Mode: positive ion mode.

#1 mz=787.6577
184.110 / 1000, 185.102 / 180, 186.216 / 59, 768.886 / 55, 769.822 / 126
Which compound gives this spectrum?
Best ion formula, uncertain: C45H90N2O6P+. What was isolated is the M+2 isotope of that ion. (p = 0.55). Retention time: 22.1 min.

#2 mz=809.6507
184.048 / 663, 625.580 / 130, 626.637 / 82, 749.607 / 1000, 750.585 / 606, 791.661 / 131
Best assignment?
Best ion formula, uncertain: C47H90N2O6P+. This scan alone may not settle the call. Retention time: 21.3 min.

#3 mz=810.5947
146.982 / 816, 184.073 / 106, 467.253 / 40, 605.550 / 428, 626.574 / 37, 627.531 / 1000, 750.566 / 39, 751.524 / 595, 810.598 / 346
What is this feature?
Best ion formula, uncertain: C44H86NNaO8P+. This scan alone may not settle the call. (p = 0.76). Retention time: 22.2 min.
Peak formulas, by exact mass: m/z 810.598 C44H86NNaO8P+ precursor; m/z 751.524 C41H77NaO8P+; m/z 627.531 C39H72NaO4+; m/z 146.982 C2H5NaO4P+

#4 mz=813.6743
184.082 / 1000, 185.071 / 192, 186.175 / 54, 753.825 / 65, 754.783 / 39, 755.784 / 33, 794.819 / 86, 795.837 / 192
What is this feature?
Best ion formula, uncertain: C47H92N2O6P+. What was isolated is the M+2 isotope of that ion. Retention time: 22.5 min.

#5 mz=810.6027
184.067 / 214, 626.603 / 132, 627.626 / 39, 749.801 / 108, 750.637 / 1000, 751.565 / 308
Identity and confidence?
Composition C46H85NO8P+; not identified further. Some main peaks are unassigned, so the spectrum may be mixed. Retention time: 21.1 min.

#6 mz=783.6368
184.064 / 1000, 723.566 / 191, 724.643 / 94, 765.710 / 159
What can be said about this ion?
Probably SM 40:3;O2, C45H87N2O6P, as [M+H]+. This scan alone may not settle the call. (p = 0.84). Retention time: 20.8 min.
Peak formulas, by exact mass: m/z 723.566 C43H80O6P+

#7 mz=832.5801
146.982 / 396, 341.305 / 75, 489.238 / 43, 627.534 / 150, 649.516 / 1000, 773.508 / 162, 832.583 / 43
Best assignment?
A weak lead: PC 38:4, C46H84NO8P, [M+Na]+. (p = 0.50). Retention time: 20.7 min.
Peak formulas, by exact mass: m/z 832.583 C46H84NNaO8P+ precursor; m/z 773.508 C43H75NaO8P+; m/z 489.238 C25H39NaO6P+; m/z 341.305 C21H41O3+; m/z 146.982 C2H5NaO4P+

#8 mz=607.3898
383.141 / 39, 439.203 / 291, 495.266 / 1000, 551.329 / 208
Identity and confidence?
C38H56O4P+; most likely C38H55O4P as [M+H]+. No structure assigned. Class: Organic phosphoric acids and derivatives. (p = 0.88). Retention time: 21.3 min.
Peak formulas, by exact mass: m/z 551.329 C34H48O4P+; m/z 495.266 C30H40O4P+; m/z 439.203 C26H32O4P+
Candidates for C38H55O4P [M+H]+, with the chance of each: 0.16 CC(C)(C)c1ccc(OP(=O)(Oc2ccc(C(C)(C)C)cc2C(C)(C)C)Oc2ccc(C(C)(C)C)cc2C(C)(C)C)cc1 (in silico); 0.04 (2-tert-butylphenyl) bis(2,4-ditert-butylphenyl) phosphate, CC(C)(C)c1ccc(OP(=O)(Oc2ccccc2C(C)(C)C)Oc2ccc(C(C)(C)C)cc2C(C)(C)C)c(C(C)(C)C)c1; 0.80 something else

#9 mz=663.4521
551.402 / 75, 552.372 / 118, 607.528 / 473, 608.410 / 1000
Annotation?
Composition C42H64O4P+; not identified further. This scan alone may not settle the call. Retention time: 21.2 min.

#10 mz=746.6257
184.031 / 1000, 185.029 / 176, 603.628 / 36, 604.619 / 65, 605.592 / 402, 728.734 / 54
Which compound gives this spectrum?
Best ion formula, uncertain: C42H86N2O6P+. What was isolated is the M+1 isotope of that ion. (p = 0.51). Retention time: 21.4 min.

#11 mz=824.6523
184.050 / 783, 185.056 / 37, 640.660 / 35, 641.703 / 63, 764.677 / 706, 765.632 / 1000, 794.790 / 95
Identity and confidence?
Best ion formula, uncertain: C48H91NO7P+. This scan alone may not settle the call. Retention time: 22.4 min.

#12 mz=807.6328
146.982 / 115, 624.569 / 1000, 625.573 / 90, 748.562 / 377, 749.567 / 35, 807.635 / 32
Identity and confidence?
A weak lead: SM 40:2;O2, C45H89N2O6P, [M+Na]+. (p = 0.51). Retention time: 22.3 min.
Peak formulas, by exact mass: m/z 807.635 C45H89N2NaO6P+ precursor; m/z 748.562 C42H80NNaO6P+; m/z 146.982 C2H5NaO4P+

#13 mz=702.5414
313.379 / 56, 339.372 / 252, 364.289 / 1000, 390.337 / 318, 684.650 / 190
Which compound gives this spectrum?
Best ion formula, uncertain: C39H77NO7P+. (p = 0.51). Retention time: 21.8 min.
Peak formulas, by exact mass: m/z 390.337 C25H44NO2+

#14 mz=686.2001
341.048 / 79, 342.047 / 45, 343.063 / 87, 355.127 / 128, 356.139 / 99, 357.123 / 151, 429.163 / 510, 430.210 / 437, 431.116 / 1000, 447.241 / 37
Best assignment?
Reads as siloxane background ion. This scan alone may not settle the call. (p = 0.93). Retention time: 21.8 min.

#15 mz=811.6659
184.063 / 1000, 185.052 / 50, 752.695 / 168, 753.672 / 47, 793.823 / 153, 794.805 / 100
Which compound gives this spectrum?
Probably SM 42:3;O2, C47H91N2O6P, as [M+H]+. This scan alone may not settle the call. (p = 0.77). Retention time: 22.2 min.
Peak formulas, by exact mass: m/z 184.063 C11H8N2O+•

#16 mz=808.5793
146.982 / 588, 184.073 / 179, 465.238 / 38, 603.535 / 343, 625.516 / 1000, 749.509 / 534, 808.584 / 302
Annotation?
Best ion formula, uncertain: C44H84NNaO8P+. Class: Glycerophospholipids. (p = 0.64). Retention time: 21.2 min.
Peak formulas, by exact mass: m/z 808.584 C44H84NNaO8P+ precursor; m/z 749.509 C41H75NaO8P+; m/z 603.535 C39H71O4+; m/z 146.982 C2H5NaO4P+

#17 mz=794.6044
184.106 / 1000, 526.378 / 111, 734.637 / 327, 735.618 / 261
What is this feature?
Best ion formula, uncertain: C46H85NO7P+. This scan alone may not settle the call. Some main peaks are unassigned, so the spectrum may be mixed. Retention time: 21.6 min.

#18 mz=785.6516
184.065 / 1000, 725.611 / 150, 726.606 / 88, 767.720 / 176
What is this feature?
C45H90N2O6P+; most likely C45H89N2O6P as [M+H]+. No structure assigned. This scan alone may not settle the call. (p = 0.79). Retention time: 22.0 min.

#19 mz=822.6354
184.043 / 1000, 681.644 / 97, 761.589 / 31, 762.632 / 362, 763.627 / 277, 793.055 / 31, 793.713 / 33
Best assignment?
C48H89NO7P+; most likely C48H88NO7P as [M+H]+. No structure assigned. This scan alone may not settle the call. (p = 0.74). Retention time: 22.4 min.
Peak formulas, by exact mass: m/z 763.627 C46H86NO5P+•

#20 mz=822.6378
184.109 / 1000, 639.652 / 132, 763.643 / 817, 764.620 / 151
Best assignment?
Best ion formula, uncertain: C48H89NO7P+. This scan alone may not settle the call. (p = 0.69). Retention time: 21.7 min.

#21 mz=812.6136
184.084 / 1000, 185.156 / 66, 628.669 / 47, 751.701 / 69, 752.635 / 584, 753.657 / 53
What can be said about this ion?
Composition C46H87NO8P+; not identified further. This scan alone may not settle the call. Retention time: 21.0 min.

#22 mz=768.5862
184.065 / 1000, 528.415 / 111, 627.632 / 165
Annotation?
A weak lead: PC O-34:1, C42H84NO7P, [M+Na]+. (p = 0.64). Retention time: 20.6 min.
Peak formulas, by exact mass: m/z 528.415 C28H60NNaO4P+

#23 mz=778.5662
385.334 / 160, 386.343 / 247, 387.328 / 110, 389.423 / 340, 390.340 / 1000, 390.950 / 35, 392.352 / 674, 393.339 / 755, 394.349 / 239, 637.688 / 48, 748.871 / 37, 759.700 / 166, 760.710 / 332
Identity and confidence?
Best ion formula, uncertain: C45H79NO7P+. What was isolated is the M+2 isotope of that ion. (p = 0.50). Retention time: 21.7 min.

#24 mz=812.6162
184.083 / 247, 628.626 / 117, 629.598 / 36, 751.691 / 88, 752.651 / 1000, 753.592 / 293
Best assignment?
Best ion formula, uncertain: C46H87NO8P+. Some main peaks are unassigned, so the spectrum may be mixed. Retention time: 22.0 min.

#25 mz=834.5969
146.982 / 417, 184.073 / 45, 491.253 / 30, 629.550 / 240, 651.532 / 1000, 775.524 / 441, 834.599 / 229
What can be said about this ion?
Best ion formula, uncertain: C46H86NNaO8P+. Class: Glycerophospholipids. (p = 0.59). Retention time: 21.5 min.
Peak formulas, by exact mass: m/z 834.599 C46H86NNaO8P+ precursor; m/z 775.524 C43H77NaO8P+; m/z 629.550 C41H73O4+; m/z 146.982 C2H5NaO4P+

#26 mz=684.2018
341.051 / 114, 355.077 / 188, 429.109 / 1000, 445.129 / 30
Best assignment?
Reads as siloxane background ion. This scan alone may not settle the call. (p = 0.93). Retention time: 21.8 min.

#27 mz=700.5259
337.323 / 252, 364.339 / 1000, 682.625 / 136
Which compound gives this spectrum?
Composition C39H75NO7P+; not identified further. This scan alone may not settle the call. Some main peaks are unassigned, so the spectrum may be mixed. Retention time: 20.6 min.

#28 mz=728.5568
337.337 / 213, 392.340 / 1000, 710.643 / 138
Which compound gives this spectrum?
Composition C41H79NO7P+; not identified further. Class: Glycerophospholipids. This scan alone may not settle the call. (p = 0.97). Retention time: 22.2 min.

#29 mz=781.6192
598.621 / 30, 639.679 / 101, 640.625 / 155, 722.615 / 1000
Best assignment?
Composition C43H87N2NaO6P+; not identified further. This scan alone may not settle the call. Retention time: 22.2 min.

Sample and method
Mass spectrometer: LTQ Velos ETD
Run type: pooled QC
Method: LC-MS/MS lipidomics positive mode
Project: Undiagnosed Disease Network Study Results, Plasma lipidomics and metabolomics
